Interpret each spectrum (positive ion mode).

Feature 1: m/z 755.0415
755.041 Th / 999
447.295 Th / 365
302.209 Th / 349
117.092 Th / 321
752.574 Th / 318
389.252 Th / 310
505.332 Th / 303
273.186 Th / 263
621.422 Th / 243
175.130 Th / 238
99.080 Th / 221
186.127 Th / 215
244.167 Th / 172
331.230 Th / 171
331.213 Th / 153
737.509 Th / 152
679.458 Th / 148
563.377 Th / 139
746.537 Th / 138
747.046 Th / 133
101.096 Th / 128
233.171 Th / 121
Small ions: 101.096 C6H13O+. No confident formula. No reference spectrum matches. tR 506 s.

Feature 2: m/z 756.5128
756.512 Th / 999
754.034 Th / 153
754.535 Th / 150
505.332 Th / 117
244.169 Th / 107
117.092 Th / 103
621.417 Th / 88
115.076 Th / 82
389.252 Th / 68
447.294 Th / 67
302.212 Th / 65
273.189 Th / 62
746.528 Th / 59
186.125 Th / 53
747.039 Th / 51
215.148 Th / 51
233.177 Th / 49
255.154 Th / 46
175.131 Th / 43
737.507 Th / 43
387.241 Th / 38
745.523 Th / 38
Tentative composition C41H75NO9P+. A better scan would help confirm this. tR 508 s.

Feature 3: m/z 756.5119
756.515 Th / 999 (C41H75NO9P+ (precursor))
754.532 Th / 157
273.185 Th / 107 (C18H25O2+)
244.160 Th / 103
389.256 Th / 92 (C23H35NO4+•)
505.337 Th / 92
175.135 Th / 88 (C12H17N+•)
754.047 Th / 79
302.210 Th / 78 (C19H28NO2+)
117.090 Th / 59 (C6H13O2+)
447.298 Th / 59 (C26H41NO5+•)
115.075 Th / 57 (C6H11O2+)
747.034 Th / 57
737.498 Th / 55 (C41H72NO8P+•)
331.225 Th / 54 (C21H31O3+)
563.379 Th / 54
621.411 Th / 51 (C32H62O9P+)
503.320 Th / 49
746.544 Th / 48
301.197 Th / 47
215.147 Th / 45
622.417 Th / 45
Tentative composition C41H75NO9P+. A better scan would help confirm this. Estimated probability 0.66. tR 509 s.

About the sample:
Organism: Homo sapiens
Mass spectrometer: maXis
This injection: material: feces
Project: Danone fermentation study
